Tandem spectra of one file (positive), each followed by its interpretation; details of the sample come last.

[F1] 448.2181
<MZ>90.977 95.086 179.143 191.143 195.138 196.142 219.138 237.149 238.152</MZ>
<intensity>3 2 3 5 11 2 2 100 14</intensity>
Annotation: Likely formula C20H30O10 ([M+NH4]+, ion C20H34NO10+). Retention time: 230 s.
Assigned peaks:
m/z 191.143 C13H19O+
m/z 195.138 C12H19O2+
m/z 237.149 C14H21O3+

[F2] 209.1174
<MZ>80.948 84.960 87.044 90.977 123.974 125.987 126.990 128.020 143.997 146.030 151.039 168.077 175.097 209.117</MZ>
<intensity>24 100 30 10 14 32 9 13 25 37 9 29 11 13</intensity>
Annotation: Tentative composition C12H17O3+. Possibly formed in the source. Much of the strong signal is not assigned to this ion. Retention time: 239 s.

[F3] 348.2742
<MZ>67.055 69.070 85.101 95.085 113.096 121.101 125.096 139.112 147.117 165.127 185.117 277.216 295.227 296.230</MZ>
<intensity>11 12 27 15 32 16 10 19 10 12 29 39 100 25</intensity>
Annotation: A weak lead: FA 18:1;O3, C18H34O5, [M+NH4]+. Retention time: 248 s.
Assigned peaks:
m/z 67.055 C5H7+
m/z 69.070 C5H9+
m/z 85.101 C6H13+
m/z 95.085 C7H11+
m/z 113.096 C7H13O+
m/z 121.101 C9H13+
m/z 125.096 C8H13O+
m/z 139.112 C9H15O+
m/z 147.117 C11H15+
m/z 165.127 C11H17O+
m/z 185.117 C10H17O3+
m/z 277.216 C18H29O2+ (loss of H9NO3)
m/z 295.227 C18H31O3+ (loss of 2 H2O + NH3)

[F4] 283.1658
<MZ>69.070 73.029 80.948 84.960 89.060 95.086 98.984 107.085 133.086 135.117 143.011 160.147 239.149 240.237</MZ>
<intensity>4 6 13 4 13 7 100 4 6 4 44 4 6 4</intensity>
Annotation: Small ions: 133.086 C6H13O3+, 95.086 C7H11+, 89.060 C4H9O2+, 73.029 C3H5O2+. Formula: undetermined. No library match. Retention time: 250 s.

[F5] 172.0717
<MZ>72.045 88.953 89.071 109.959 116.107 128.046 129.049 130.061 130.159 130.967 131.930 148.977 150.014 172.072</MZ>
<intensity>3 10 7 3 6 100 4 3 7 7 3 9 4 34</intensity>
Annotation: [M+H]+ of C6H9N3O3, probably Metronidazole, Cc1ncc([N+](=O)[O-])n1CCO. Class: Azoles. Retention time: 252 s.
Chance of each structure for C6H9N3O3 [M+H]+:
Metronidazole, Cc1ncc([N+](=O)[O-])n1CCO, p=0.83
not listed, p=0.17
Assigned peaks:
m/z 89.071 C3H9N2O+ (loss of C3HNO2)
m/z 128.046 C4H6N3O2+ (loss of C2H4O)
m/z 172.072 C6H10N3O3+ precursor

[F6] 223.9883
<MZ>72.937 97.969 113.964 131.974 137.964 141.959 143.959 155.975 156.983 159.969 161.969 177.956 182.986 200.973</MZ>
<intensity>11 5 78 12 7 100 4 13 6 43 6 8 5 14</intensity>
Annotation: Reads as inorganic or metal-containing ion. Retention time: 259 s.

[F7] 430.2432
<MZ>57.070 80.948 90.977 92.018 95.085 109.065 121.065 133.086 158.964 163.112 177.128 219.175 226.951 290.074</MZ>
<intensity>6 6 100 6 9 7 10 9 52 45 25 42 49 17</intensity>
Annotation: Small ions: 163.112 C11H15O+, 133.086 C6H13O3+, 121.065 C8H9O+, 109.065 C7H9O+, 95.085 C7H11+, 57.070 C4H9+. Formula: undetermined. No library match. Retention time: 259 s.

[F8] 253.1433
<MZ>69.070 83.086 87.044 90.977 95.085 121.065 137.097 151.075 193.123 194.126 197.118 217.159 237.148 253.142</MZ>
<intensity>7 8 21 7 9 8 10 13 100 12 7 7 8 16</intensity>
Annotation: Tentative composition C14H21O4+. Retention time: 265 s.
Chance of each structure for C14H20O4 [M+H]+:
dimethyl adamantane-1,3-dicarboxylate, COC(=O)C12CC3CC(C1)CC(C(=O)OC)(C3)C2, p=0.18
not listed, p=0.82
Assigned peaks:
m/z 69.070 C5H9+
m/z 83.086 C6H11+
m/z 87.044 C4H7O2+
m/z 95.085 C7H11+
m/z 121.065 C8H9O+
m/z 137.097 C9H13O+
m/z 151.075 C9H11O2+
m/z 193.123 C12H17O2+ (loss of C2H4O2)
m/z 197.118 C11H17O3+ (loss of C3H4O)
m/z 253.142 C14H21O4+ precursor

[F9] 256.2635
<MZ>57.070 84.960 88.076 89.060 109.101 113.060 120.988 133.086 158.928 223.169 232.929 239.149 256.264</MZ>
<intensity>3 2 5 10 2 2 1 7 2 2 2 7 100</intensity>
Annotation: Tentative composition C16H34NO+. Possibly formed in the source. Retention time: 265 s.

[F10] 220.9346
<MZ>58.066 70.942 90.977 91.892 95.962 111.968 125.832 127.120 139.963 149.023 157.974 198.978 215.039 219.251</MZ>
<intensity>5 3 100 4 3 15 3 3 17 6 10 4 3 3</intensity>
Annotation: Reads as inorganic or metal-containing ion. Retention time: 266 s.

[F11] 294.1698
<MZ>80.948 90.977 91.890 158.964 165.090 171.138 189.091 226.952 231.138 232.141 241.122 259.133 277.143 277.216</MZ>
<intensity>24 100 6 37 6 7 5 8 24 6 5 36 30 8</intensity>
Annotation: Tentative composition C16H24NO4+. This scan alone may not settle the call. Much of the strong signal is not assigned to this ion. Retention time: 270 s.

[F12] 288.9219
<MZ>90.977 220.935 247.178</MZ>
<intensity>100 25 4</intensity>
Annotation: Reads as inorganic or metal-containing ion. This scan alone may not settle the call. Retention time: 272 s.

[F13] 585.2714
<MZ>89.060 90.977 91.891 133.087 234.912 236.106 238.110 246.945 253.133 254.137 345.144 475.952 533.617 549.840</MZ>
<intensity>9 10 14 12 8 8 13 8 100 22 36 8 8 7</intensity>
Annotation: Tentative composition C33H37N4O6+. Class: Tetrapyrroles and derivatives. Retention time: 287 s.
Chance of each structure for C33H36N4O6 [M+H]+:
C=CC1=C(C)C(=O)NC1=Cc1[nH]c(Cc2[nH]c(C=C3NC(=O)C(C)=C3CCC(=O)O)c(CCC(=O)O)c2C)c(C=C)c1C, p=0.15
C=CC1=C(C)C(=Cc2[nH]c(Cc3[nH]c(C=C4NC(=O)C(C)=C4CCC(=O)O)c(CCC(=O)O)c3C)c(C)c2C=C)NC1=O, p=0.09
C=CC1=C(C)C(=O)NC1=Cc1[nH]c(Cc2[nH]c(C=C3NC(=O)C(C)=C3CCC(=O)O)c(CCC(=O)O)c2C)c(C)c1C=C, p=0.04
not listed, p=0.72
Assigned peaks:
m/z 238.110 C15H14N2O+•
m/z 253.133 C16H17N2O+
m/z 345.144 C18H21N2O5+

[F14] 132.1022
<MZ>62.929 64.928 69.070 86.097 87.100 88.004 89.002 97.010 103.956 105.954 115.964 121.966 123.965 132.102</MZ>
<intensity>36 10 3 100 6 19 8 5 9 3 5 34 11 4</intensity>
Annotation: Likely formula C6H13NO2 ([M+H]+, ion C6H14NO2+). Much of the strong signal is not assigned to this ion. Retention time: 288 s.

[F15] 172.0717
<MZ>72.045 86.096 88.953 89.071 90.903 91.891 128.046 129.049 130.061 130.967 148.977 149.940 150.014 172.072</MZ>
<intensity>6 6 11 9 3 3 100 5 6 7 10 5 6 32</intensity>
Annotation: [M+H]+ of C6H9N3O3, probably Metronidazole, Cc1ncc([N+](=O)[O-])n1CCO. Class: Azoles. Retention time: 294 s.
Chance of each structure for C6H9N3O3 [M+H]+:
Metronidazole, Cc1ncc([N+](=O)[O-])n1CCO, p=0.84
not listed, p=0.16
Assigned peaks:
m/z 72.045 C3H6NO+
m/z 89.071 C3H9N2O+ (loss of C3HNO2)
m/z 128.046 C4H6N3O2+ (loss of C2H4O)
m/z 130.061 C4H8N3O2+ (loss of C2H2O)
m/z 172.072 C6H10N3O3+ precursor

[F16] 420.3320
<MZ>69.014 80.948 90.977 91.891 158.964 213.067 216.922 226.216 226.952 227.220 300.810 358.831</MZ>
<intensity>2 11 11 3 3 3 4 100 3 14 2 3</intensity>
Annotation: Tentative formulas, best first: C22H46NO6+ (29% of fragment height). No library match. Retention time: 296 s.

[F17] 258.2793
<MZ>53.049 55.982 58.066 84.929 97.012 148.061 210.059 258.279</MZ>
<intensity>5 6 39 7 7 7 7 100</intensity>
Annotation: Tentative composition C16H36NO+. Retention time: 300 s.
Assigned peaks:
m/z 58.066 C3H8N+
m/z 258.279 C16H36NO+ precursor

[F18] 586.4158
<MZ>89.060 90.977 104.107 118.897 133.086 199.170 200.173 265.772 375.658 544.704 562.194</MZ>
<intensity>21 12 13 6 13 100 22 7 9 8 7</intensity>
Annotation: Tentative composition C28H60NO11+. The call may need more than this one scan. Retention time: 307 s.
Chance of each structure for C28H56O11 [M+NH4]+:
CCCCCCCCCC(=O)OCCOCCOCCOCCOCCOCCOCCOCCOCCO, p=0.44
not listed, p=0.56
Assigned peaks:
m/z 89.060 C4H9O2+
m/z 133.086 C6H13O3+
m/z 199.170 C12H23O2+

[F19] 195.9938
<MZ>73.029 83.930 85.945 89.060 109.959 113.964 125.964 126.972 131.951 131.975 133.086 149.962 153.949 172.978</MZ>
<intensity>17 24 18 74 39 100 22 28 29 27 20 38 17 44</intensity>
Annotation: Reads as inorganic or metal-containing ion. Retention time: 317 s.

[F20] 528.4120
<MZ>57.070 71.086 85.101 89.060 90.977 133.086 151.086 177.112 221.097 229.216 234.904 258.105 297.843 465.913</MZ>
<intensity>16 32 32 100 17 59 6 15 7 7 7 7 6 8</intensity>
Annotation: Tentatively CCCCCCCCCCOCCOCCOCCOCCOCCOCCOCCOCCO or a related isomer (C26H54O9, [M+NH4]+). Class: Organooxygen compounds. Retention time: 322 s.
Chance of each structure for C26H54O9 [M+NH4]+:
CCCCCCCCCCOCCOCCOCCOCCOCCOCCOCCOCCO, p=0.68
not listed, p=0.32
Assigned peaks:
m/z 57.070 C4H9+
m/z 71.086 C5H11+
m/z 85.101 C6H13+
m/z 89.060 C4H9O2+
m/z 133.086 C6H13O3+
m/z 177.112 C8H17O4+
m/z 229.216 C14H29O2+

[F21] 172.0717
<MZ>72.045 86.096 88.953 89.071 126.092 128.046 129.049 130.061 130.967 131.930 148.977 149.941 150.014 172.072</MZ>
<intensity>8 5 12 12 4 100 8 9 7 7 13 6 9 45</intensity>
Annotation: [M+H]+ of C6H9N3O3, probably Metronidazole, Cc1ncc([N+](=O)[O-])n1CCO. Class: Azoles. Retention time: 329 s.
Chance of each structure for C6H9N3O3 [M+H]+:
Metronidazole, Cc1ncc([N+](=O)[O-])n1CCO, p=0.84
not listed, p=0.16
Assigned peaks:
m/z 72.045 C3H6NO+
m/z 89.071 C3H9N2O+ (loss of C3HNO2)
m/z 128.046 C4H6N3O2+ (loss of C2H4O)
m/z 130.061 C4H8N3O2+ (loss of C2H2O)
m/z 172.072 C6H10N3O3+ precursor

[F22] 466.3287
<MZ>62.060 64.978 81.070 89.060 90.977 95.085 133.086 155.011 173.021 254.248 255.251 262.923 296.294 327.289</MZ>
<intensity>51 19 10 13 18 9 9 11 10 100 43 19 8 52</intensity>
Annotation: A weak lead: LPE O-18:1, C23H48NO6P, [M+H]+. This scan alone may not settle the call. Retention time: 330 s.
Assigned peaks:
m/z 62.060 C2H8NO+
m/z 81.070 C6H9+
m/z 95.085 C7H11+
m/z 155.011 C3H8O5P+
m/z 173.021 C3H10O6P+
m/z 254.248 C16H32NO+
m/z 327.289 C20H39O3+

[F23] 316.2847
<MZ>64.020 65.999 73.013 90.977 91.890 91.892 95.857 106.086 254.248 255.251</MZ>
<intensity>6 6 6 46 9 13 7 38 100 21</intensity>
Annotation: Ion formula C18H38NO3+; adduct and structure open. This scan alone may not settle the call. Retention time: 331 s.
Assigned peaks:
m/z 254.248 C16H32NO+ (loss of C2H6O2)

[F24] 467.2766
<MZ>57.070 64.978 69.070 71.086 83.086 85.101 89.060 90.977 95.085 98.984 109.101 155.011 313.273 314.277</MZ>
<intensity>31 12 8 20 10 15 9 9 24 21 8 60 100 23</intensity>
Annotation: Tentative composition C22H44O8P+. Retention time: 340 s.
Assigned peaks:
m/z 57.070 C4H9+
m/z 69.070 C5H9+
m/z 71.086 C5H11+
m/z 83.086 C6H11+
m/z 85.101 C6H13+
m/z 89.060 C4H9O2+
m/z 95.085 C7H11+
m/z 98.984 H4O4P+
m/z 109.101 C8H13+
m/z 155.011 C3H8O5P+
m/z 313.273 C19H37O3+

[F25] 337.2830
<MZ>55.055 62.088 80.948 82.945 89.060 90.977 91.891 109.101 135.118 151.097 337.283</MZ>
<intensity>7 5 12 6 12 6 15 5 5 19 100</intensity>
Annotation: Small ions: 109.101 C8H13+, 89.060 C4H9O2+, 55.055 C4H7+. Formula: undetermined. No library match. Retention time: 343 s.

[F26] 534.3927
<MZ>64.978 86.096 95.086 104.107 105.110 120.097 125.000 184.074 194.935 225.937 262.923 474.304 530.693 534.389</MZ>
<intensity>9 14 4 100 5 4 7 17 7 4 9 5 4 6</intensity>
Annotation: Likely the lipid LPC O-20:2 (C28H56NO6P, [M+H]+). This scan alone may not settle the call. Retention time: 344 s.
Assigned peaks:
m/z 86.096 C5H12N+
m/z 104.107 C5H14NO+
m/z 125.000 C2H6O4P+
m/z 184.074 C5H15NO4P+
m/z 534.389 C28H57NO6P+ precursor

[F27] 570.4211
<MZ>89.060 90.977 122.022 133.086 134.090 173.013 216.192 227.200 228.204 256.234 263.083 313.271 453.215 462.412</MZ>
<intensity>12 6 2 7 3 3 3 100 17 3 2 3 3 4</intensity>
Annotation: Tentative composition C28H60NO10+. The call may need more than this one scan. Retention time: 344 s.
Chance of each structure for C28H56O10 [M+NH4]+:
CCCCCCCCCCCC(=O)OCCOCCOCCOCCOCCOCCOCCOCCO, p=0.47
not listed, p=0.53
Assigned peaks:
m/z 89.060 C4H9O2+
m/z 133.086 C6H13O3+
m/z 227.200 C14H27O2+

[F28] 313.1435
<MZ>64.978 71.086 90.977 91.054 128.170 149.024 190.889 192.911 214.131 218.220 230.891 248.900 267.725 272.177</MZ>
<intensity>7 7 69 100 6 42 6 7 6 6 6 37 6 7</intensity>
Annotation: [M+H]+ of C19H20O4; probably Benzyl butyl phthalate, CCCCOC(=O)c1ccccc1C(=O)OCc1ccccc1 or a near isomer. Class: Benzene and substituted derivatives. Retention time: 345 s.
Chance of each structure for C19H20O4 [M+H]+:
Benzyl butyl phthalate, CCCCOC(=O)c1ccccc1C(=O)OCc1ccccc1, p=0.88
not listed, p=0.12
Assigned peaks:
m/z 71.086 C5H11+
m/z 91.054 C7H7+
m/z 149.024 C8H5O3+

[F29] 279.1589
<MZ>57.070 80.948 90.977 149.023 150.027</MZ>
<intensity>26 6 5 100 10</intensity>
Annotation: Tentative formulas, best first: C16H23O4+ (57% of fragment height). Top candidate: [M+H]+ of C16H22O4. Under C16H23O4+: fragments: 149.023 C8H5O3+, 57.070 C4H9+. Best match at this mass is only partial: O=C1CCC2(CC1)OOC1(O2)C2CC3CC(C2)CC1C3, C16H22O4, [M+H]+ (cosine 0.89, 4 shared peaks). Retention time: 346 s.

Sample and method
Source: Homo sapiens
Acquired on: Q Exactive
Preparation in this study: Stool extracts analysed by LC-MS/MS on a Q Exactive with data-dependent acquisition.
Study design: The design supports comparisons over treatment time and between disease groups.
Material: feces
Time: week 2
Clinical group: Crohn's disease
Data set: Untargeted Metabolomics Samples UCSD
Accession: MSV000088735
